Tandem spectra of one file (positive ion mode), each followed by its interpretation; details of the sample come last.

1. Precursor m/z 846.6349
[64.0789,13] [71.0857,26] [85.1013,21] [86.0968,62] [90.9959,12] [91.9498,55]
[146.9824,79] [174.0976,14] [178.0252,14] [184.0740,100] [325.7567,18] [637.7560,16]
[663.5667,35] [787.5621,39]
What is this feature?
Tentative composition C48H90NNaO7P+. Likely class: Glycerophospholipids. Estimated probability 0.89. Observed at 13.4 min. Collision energy 27.5.
Assigned peaks: 787.5621 = C45H81NaO7P+ loss of C3H9N; 178.0252 = C3H10NNaO4P+; 146.9824 = C2H5NaO4P+; 86.0968 = C5H12N+; 85.1013 = C6H13+; 71.0857 = C5H11+

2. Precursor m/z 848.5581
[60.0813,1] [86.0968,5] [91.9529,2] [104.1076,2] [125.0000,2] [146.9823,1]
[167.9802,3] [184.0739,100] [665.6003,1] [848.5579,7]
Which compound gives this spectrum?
Likely the lipid PC 38:4 (C46H84NO8P, [M+K]+). Another ion of the same compound would help confirm this. Estimated probability 0.76. The spectrum may be mixed. Observed at 14.1 min. Collision energy 27.5.
Assigned peaks: 848.5579 = C46H84KNO8P+ (precursor); 86.0968 = C5H12N+

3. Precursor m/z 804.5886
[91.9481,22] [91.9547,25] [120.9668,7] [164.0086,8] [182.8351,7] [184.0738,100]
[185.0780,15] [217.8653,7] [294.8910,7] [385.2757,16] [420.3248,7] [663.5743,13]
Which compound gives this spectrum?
Ion formula C47H83NO7P+; adduct and structure open. A better scan would help confirm this. Estimated probability 0.97. Observed at 14.6 min. Collision energy 27.5.
Assigned peaks: 663.5743 = C45H75O3+; 385.2757 = C25H37O3+; 184.0738 = C5H15NO4P+

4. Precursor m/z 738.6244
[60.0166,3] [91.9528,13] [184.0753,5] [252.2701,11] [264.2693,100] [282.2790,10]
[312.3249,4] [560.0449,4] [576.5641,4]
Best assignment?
Tentatively the lipid HexCer 38:1;O2 (C44H85NO8, [M+H-H2O]+). Estimated probability 0.56. Observed at 13.4 min. Collision energy 27.5.
Assigned peaks: 282.2790 = C18H36NO+; 264.2693 = C18H34N+; 252.2701 = C17H34N+; 184.0753 = C12H10NO+

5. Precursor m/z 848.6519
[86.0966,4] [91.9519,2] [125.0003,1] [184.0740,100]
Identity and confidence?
Likely the lipid PC O-42:6 (C50H90NO7P, [M+H]+). A better scan would help confirm this. Estimated probability 0.83. Observed at 14.6 min. Collision energy 27.5.
Assigned peaks: 184.0740 = C5H15NO4P+; 86.0966 = C5H12N+

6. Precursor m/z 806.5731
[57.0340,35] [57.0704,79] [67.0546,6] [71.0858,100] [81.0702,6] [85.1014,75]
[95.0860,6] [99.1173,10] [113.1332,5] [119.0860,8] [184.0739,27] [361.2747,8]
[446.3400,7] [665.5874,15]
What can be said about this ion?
Tentatively the lipid PC 38:6 (C46H80NO8P, [M+H]+). Estimated probability 0.67. The spectrum may be mixed. Observed at 14.7 min. Collision energy 27.5.
Assigned peaks: 665.5874 = C45H77O3+; 446.3400 = C24H49NO4P+; 361.2747 = C23H37O3+; 184.0739 = C5H15NO4P+; 119.0860 = C9H11+; 113.1332 = C8H17+; 99.1173 = C7H15+; 95.0860 = C7H11+; 85.1014 = C6H13+; 81.0702 = C6H9+; 71.0858 = C5H11+; 67.0546 = C5H7+; 57.0704 = C4H9+; 57.0340 = C3H5O+

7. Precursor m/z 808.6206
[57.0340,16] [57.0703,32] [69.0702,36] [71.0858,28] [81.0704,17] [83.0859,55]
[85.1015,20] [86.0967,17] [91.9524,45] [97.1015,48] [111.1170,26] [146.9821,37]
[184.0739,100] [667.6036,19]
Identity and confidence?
Tentative composition C47H87NO7P+. This spectrum alone may not be enough to confirm it. Estimated probability 0.63. Observed at 14.9 min. Collision energy 27.5.
Assigned peaks: 667.6036 = C45H79O3+; 184.0739 = C5H15NO4P+; 111.1170 = C8H15+; 97.1015 = C7H13+; 86.0967 = C5H12N+; 85.1015 = C6H13+; 83.0859 = C6H11+; 81.0704 = C6H9+; 71.0858 = C5H11+; 69.0702 = C5H9+; 57.0703 = C4H9+; 57.0340 = C3H5O+

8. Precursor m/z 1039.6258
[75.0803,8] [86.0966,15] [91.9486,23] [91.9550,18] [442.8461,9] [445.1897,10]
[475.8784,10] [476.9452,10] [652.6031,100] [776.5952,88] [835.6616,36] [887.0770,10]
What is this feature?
Small ions: 86.0966 C5H12N+, 75.0803 C4H11O+. No formula scored well. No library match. Observed at 14.8 min. Collision energy 27.5.

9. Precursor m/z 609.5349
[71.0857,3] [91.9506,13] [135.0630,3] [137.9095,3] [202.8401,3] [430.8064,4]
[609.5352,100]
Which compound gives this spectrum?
Likely inorganic or metal-containing ion. Estimated probability 0.65. Observed at 13.4 min. Collision energy 27.5.

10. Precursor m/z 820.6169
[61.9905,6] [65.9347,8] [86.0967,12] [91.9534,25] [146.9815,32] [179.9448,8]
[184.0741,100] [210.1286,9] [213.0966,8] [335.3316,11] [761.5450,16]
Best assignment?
Likely formula C48H86NO7P ([M+H]+, ion C48H87NO7P+). Estimated probability 0.80. Observed at 14.8 min. Collision energy 27.5.
Assigned peaks: 335.3316 = C23H43O+; 210.1286 = C15H16N+; 184.0741 = C5H15NO4P+; 86.0967 = C5H12N+

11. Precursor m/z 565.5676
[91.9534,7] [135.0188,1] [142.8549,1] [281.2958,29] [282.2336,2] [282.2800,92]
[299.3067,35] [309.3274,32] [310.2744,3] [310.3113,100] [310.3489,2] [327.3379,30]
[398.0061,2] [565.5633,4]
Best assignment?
[M+H]+ of C36H72N2O2; probably N-[2-(hexadecanoylamino)ethyl]octadecanamide, CCCCCCCCCCCCCCCCCC(=O)NCCNC(=O)CCCCCCCCCCCCCCC or a near isomer. Likely class: Fatty Acyls. Estimated probability 0.73. Observed at 13.7 min. Collision energy 27.5.
Assigned peaks: 565.5633 = C36H73N2O2+ (precursor); 327.3379 = C20H43N2O+; 310.3113 = C20H40NO+; 309.3274 = C20H41N2+; 299.3067 = C18H39N2O+; 282.2800 = C18H36NO+; 281.2958 = C18H37N2+
Candidates for C36H72N2O2 [M+H]+, with the chance of each: 0.73 N-[2-(hexadecanoylamino)ethyl]octadecanamide, CCCCCCCCCCCCCCCCCC(=O)NCCNC(=O)CCCCCCCCCCCCCCC; 0.27 none of these

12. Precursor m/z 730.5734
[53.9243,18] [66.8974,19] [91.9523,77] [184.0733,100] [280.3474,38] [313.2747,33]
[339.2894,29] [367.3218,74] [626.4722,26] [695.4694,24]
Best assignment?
Tentative composition C41H81NO7P+. A better scan would help confirm this. Estimated probability 0.87. Observed at 14.4 min. Collision energy 27.5.
Assigned peaks: 626.4722 = C36H67O6P+•; 367.3218 = C23H43O3+; 339.2894 = C21H39O3+; 313.2747 = C19H37O3+; 184.0733 = C5H15NO4P+

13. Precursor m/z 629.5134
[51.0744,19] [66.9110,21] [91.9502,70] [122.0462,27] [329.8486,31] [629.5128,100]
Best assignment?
Likely inorganic or metal-containing ion. Estimated probability 0.65. Observed at 14.0 min. Collision energy 27.5.

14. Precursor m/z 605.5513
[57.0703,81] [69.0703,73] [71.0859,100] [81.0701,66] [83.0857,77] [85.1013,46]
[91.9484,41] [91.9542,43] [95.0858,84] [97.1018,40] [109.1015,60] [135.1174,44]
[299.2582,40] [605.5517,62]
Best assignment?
Tentative composition C39H73O4+. The spectrum may be mixed. Observed at 13.4 min. Collision energy 27.5.
Assigned peaks: 605.5517 = C39H73O4+ (precursor); 299.2582 = C18H35O3+; 135.1174 = C10H15+; 109.1015 = C8H13+; 97.1018 = C7H13+; 95.0858 = C7H11+; 85.1013 = C6H13+; 83.0857 = C6H11+; 81.0701 = C6H9+; 71.0859 = C5H11+; 69.0703 = C5H9+; 57.0703 = C4H9+

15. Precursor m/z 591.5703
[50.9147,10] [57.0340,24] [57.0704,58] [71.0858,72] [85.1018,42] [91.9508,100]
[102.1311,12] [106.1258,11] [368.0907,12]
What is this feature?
Small ions: 85.1018 C6H13+, 71.0858 C5H11+, 57.0704 C4H9+, 57.0340 C3H5O+. No formula scored well. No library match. Observed at 15.0 min. Collision energy 27.5.

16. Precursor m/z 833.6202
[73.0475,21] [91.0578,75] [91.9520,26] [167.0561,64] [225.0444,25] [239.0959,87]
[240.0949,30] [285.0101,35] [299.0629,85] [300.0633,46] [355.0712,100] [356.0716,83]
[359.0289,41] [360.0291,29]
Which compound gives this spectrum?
Likely siloxane background ion. Estimated probability 0.95. The spectrum may be mixed. Observed at 14.4 min. Collision energy 27.5.

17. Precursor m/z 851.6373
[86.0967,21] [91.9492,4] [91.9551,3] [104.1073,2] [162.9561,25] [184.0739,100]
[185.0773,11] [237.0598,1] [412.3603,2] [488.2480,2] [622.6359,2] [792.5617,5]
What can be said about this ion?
Likely the lipid SM 42:2;O2 (C47H93N2O6P, [M+K]+). Another ion of the same compound would help confirm this. Estimated probability 0.89. Observed at 14.9 min. Collision energy 27.5.
Assigned peaks: 162.9561 = C2H5KO4P+; 86.0967 = C5H12N+

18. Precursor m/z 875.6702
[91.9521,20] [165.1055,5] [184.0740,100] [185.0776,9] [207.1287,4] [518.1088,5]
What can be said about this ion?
Likely the lipid PC O-44:7 (C52H92NO7P, [M+H]+). What was isolated is the M+1 isotope of that ion. Estimated probability 0.74. Observed at 14.3 min. Collision energy 27.5.

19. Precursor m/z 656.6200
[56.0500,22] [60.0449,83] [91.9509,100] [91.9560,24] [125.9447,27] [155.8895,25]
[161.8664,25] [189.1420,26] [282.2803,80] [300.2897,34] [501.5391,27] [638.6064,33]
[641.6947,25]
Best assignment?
Tentative composition C40H82NO5+. Much of the strong signal is not assigned to this ion. Observed at 14.2 min. Collision energy 27.5.

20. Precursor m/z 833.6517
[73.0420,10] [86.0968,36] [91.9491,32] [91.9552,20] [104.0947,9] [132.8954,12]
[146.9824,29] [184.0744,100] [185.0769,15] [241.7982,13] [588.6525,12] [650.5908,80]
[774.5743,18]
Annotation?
Tentative composition C47H91N2NaO6P+. Estimated probability 0.90. Observed at 13.9 min. Collision energy 27.5.
Assigned peaks: 146.9824 = C2H5NaO4P+; 86.0968 = C5H12N+

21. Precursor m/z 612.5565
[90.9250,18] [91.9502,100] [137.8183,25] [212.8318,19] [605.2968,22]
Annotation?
Ion formula C37H74NO5+; adduct and structure open. A better scan would help confirm this. Much of the strong signal is not assigned to this ion. Observed at 14.6 min. Collision energy 27.5.

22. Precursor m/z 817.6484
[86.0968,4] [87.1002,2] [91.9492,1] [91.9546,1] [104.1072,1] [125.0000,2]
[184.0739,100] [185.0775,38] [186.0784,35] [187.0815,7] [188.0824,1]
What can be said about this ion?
Lipid PC 38:1 (C46H90NO8P, [M+H]+); chains and positions are not fixed. What was isolated is the M+1 isotope of that ion. Estimated probability 0.92. The spectrum may be mixed. Observed at 14.8 min. Collision energy 27.5.

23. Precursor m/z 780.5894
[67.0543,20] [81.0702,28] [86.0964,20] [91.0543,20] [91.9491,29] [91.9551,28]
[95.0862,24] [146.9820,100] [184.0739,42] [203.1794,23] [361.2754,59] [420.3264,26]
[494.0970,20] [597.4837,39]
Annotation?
Tentative composition C45H83NO7P+. This spectrum alone may not be enough to confirm it. Estimated probability 0.73. Observed at 15.0 min. Collision energy 27.5.
Assigned peaks: 597.4837 = C32H70O7P+; 361.2754 = C23H37O3+; 203.1794 = C15H23+; 184.0739 = C5H15NO4P+; 95.0862 = C7H11+; 91.0543 = C7H7+; 86.0964 = C5H12N+; 81.0702 = C6H9+; 67.0543 = C5H7+

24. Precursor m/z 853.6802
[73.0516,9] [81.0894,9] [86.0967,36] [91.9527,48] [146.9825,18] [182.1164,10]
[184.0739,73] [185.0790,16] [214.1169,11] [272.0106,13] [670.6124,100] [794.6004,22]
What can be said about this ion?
Tentative composition C47H95N2NaO7P+. Another ion of the same compound would help confirm this. Estimated probability 0.51. Observed at 13.8 min. Collision energy 27.5.
Assigned peaks: 182.1164 = C8H17NNaO2+; 146.9825 = C2H5NaO4P+; 86.0967 = C5H12N+

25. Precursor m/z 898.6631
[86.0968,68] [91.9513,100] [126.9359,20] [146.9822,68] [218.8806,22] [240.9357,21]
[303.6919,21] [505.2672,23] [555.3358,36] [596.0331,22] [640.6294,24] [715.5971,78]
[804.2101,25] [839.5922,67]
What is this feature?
Tentative composition C52H94NNaO7P+. Likely class: Glycerophospholipids. A better scan would help confirm this. Estimated probability 0.86. Observed at 14.8 min. Collision energy 27.5.
Assigned peaks: 839.5922 = C49H85NaO7P+ loss of C3H9N; 555.3358 = C29H50NO7P+•; 505.2672 = C26H43NaO6P+; 146.9822 = C2H5NaO4P+; 86.0968 = C5H12N+

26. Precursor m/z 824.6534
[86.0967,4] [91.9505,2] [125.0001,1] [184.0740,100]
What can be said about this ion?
Likely formula C48H90NO7P ([M+H]+, ion C48H91NO7P+). Likely class: Glycerophospholipids. Estimated probability 0.82. Observed at 13.4 min. Collision energy 27.5.
Assigned peaks: 184.0740 = C5H15NO4P+

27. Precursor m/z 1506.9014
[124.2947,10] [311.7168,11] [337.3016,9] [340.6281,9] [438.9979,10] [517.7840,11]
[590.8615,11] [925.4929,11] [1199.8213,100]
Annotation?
[M+Na]+ of C73H133N3O27; a weak lead is CCCCCCCCCCCCCC=CC(O)C(COC1OC(CO)C(OC2OC(CO)C(OC3OC(CO)C(O)C(O)C3NC(C)=O)C(OC3(C(=O)O)CC(O)C(NC(=O)CO)C(C(O)C(O)CO)O3)C2O)C(O)C1O)NC(=O)CCCCCCCCCCCCCCCCCCCCCCC or something close to it. Another ion of the same compound would help confirm this. Estimated probability 0.51. Observed at 14.6 min. Collision energy 27.5.

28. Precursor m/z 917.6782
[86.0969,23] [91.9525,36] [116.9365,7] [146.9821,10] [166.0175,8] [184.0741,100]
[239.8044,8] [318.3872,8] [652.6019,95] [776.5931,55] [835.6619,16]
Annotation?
Tentative composition C54H95NO8P+. What was isolated is the M+1 isotope of that ion. Estimated probability 0.61. Observed at 14.8 min. Collision energy 27.5.

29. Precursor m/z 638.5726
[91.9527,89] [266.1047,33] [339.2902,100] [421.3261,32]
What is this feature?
Likely formula C39H72O5 ([M+NH4]+, ion C39H76NO5+). Observed at 14.7 min. Collision energy 27.5.

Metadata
Source: Mus musculus
Acquired on: Thermo Q Exactive Orbitrap
This injection: treatment: dimethyl fumarate; medium: control diet; material: blood plasma; chromatography: Reversed phase; Thermo Acclaim C30 (150 x 2.1mm,3um); diet: ctrl; sample source: Plasma
Dataset: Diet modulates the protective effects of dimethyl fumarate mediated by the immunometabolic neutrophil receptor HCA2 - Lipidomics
